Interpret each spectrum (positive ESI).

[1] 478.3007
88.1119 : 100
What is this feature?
Candidate ion formulas, none certain: C23H44NO9+, score 0.86. By mass alone: 88.1119 C5H14N+. The spectrum may be mixed. Retention 18.2 min. CE 30.

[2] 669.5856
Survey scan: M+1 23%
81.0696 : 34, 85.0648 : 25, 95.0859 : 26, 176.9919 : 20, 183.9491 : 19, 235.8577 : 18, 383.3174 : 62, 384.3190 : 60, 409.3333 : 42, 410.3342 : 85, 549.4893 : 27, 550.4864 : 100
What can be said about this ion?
Composition C40H78NO6+; not identified further. The selected precursor is its M+1 isotope peak. Retention 18.2 min. CE 30.

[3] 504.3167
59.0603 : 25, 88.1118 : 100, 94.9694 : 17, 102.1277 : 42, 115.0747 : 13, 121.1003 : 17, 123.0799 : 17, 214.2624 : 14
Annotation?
By mass alone: 123.0799 C8H11O+, 115.0747 C6H11O2+, 102.1277 C6H16N+, 88.1118 C5H14N+, 59.0603 C2H7N2+. The spectrum may be mixed. Retention 18.2 min. CE 30.

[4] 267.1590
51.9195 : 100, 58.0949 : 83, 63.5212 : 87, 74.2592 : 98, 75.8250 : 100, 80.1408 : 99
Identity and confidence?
Composition C15H23O4+; not identified further. A better scan would help confirm this. Some main peaks are unassigned, so the spectrum may be mixed. The spectrum may be mixed. Retention 18.2 min. CE 30.

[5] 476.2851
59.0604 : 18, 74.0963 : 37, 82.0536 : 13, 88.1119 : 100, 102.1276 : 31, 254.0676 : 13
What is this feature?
By mass alone: 102.1276 C6H16N+, 88.1119 C5H14N+, 74.0963 C4H12N+, 59.0604 C2H7N2+. The spectrum may be mixed. Retention 18.2 min. CE 30.

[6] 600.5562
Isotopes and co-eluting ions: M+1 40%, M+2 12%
83.0487 : 20 "C5H7O+", 85.0640 : 11 "C5H9O+", 88.1121 : 28, 89.0594 : 50, 113.0595 : 100 "C6H9O2+", 133.0857 : 57, 173.0813 : 36 "C8H13O4+"
Identity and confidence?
Best ion formula, uncertain: C36H74NO5+. Confidence 0.80. Retention 18.2 min. CE 30.

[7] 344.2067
60.9545 : 13, 88.1117 : 100 "C5H14N+", 149.1411 : 12, 173.1827 : 12, 197.2056 : 12, 227.7674 : 12, 261.9216 : 12, 271.8410 : 12
Annotation?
Best ion formula, uncertain: C17H30NO6+. Another ion of the same compound would help confirm this. Confidence 0.80. The spectrum may be mixed. Retention 18.2 min. CE 30.

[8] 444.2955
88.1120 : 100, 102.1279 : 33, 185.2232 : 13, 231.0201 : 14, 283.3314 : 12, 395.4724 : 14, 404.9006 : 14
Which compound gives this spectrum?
Candidate ion formulas, none certain: C23H42NO7+, score 0.50. By mass alone: 102.1279 C6H16N+, 88.1120 C5H14N+. The spectrum may be mixed. Retention 18.2 min. CE 30.

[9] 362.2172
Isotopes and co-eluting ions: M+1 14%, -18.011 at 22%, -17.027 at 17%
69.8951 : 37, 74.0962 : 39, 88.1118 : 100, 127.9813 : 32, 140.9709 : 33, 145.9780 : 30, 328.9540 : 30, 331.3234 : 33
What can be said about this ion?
Best ion formula, uncertain: C17H32NO7+. A better scan would help confirm this. Some main peaks are unassigned, so the spectrum may be mixed. Retention 18.2 min. CE 30.

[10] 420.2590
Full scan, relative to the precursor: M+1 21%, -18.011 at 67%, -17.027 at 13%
73.9773 : 21, 74.0964 : 25 "C4H12N+", 88.1120 : 100 "C5H14N+", 102.1274 : 34 "C6H16N+", 303.1374 : 21, 315.1179 : 20
Best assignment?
Best ion formula, uncertain: C20H38NO8+. Confidence 0.71. Retention 18.2 min. CE 30.

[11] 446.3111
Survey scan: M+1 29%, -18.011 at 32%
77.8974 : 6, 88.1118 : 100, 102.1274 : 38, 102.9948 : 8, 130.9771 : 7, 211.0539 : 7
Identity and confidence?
Candidate ion formulas, none certain: C23H44NO7+, score 0.71. By mass alone: 102.1274 C6H16N+, 88.1118 C5H14N+. Retention 18.2 min. CE 30.

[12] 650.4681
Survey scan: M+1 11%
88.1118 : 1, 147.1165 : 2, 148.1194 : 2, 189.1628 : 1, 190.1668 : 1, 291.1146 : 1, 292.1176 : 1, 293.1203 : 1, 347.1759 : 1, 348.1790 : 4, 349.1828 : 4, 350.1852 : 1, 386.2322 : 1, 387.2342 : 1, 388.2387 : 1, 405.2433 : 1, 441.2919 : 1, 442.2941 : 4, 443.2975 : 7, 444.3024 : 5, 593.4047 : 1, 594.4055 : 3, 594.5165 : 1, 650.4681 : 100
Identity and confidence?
Losses from the precursor: C4H8 to 594.4055. By mass alone: 147.1165 C11H15+, 88.1118 C5H14N+. Retention 18.2 min. CE 30.

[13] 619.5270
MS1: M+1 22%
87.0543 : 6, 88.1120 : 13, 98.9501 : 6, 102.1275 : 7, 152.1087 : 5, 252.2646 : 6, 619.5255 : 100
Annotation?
Composition C37H72NaO5+; not identified further. Another ion of the same compound would help confirm this. Retention 18.2 min. CE 30.

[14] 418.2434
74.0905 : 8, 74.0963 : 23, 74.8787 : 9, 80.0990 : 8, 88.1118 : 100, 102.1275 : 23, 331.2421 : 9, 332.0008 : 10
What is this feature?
Candidate ion formulas, none certain: C20H36NO8+, score 0.48. By mass alone: 102.1275 C6H16N+, 88.1118 C5H14N+, 74.0963 C4H12N+. The spectrum may be mixed. Retention 18.2 min. CE 30.

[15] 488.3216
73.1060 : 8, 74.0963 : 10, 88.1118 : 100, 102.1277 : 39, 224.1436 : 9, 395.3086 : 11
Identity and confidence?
Candidate ion formulas, none certain: C25H46NO8+, score 0.78. By mass alone: 102.1277 C6H16N+, 88.1118 C5H14N+, 74.0963 C4H12N+. The spectrum may be mixed. Retention 18.2 min. CE 30.

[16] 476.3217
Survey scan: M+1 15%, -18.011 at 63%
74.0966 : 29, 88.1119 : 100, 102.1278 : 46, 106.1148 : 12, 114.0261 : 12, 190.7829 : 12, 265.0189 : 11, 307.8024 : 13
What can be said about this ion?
Candidate ion formulas, none certain: C24H46NO8+, score 0.75. By mass alone: 102.1278 C6H16N+, 88.1119 C5H14N+, 74.0966 C4H12N+. Retention 18.2 min. CE 30.

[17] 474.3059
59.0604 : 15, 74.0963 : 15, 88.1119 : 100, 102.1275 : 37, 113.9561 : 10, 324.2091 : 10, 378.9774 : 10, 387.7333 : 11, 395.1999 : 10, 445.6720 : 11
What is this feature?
By mass alone: 102.1275 C6H16N+, 88.1119 C5H14N+, 74.0963 C4H12N+, 59.0604 C2H7N2+. The spectrum may be mixed. Retention 18.2 min. CE 30.

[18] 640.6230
88.1121 : 46 "C5H14N+", 97.0519 : 22, 237.2915 : 23, 270.2791 : 24 "C17H36NO+", 341.3038 : 40 "C21H41O3+", 447.7577 : 26, 605.5516 : 54, 622.6124 : 100 "C40H80NO3+"
Best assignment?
Best ion formula, uncertain: C40H82NO4+. Confidence 0.66. The spectrum may be mixed. Retention 18.2 min. CE 30.

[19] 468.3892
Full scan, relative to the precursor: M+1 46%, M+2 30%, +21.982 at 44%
88.1121 : 100, 89.0595 : 90, 107.0072 : 23, 133.0861 : 91, 283.1752 : 58 "C12H27O7+", 318.0662 : 24, 334.1706 : 25
Best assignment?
Best ion formula, uncertain: C24H54NO7+. Confidence 0.69. Retention 18.2 min. CE 30.

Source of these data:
Source: Caenorhabditis elegans
Acquired on: Thermo Orbitrap ID-X Tribrid
Material: whole worms (day 1 adults)
Medium: NGM plates with OP50, 51 mM NaCl
Time: day 1 adult
Method: positive mode lipidomics, C18
Genotype: osm-8(dr170) mutant
This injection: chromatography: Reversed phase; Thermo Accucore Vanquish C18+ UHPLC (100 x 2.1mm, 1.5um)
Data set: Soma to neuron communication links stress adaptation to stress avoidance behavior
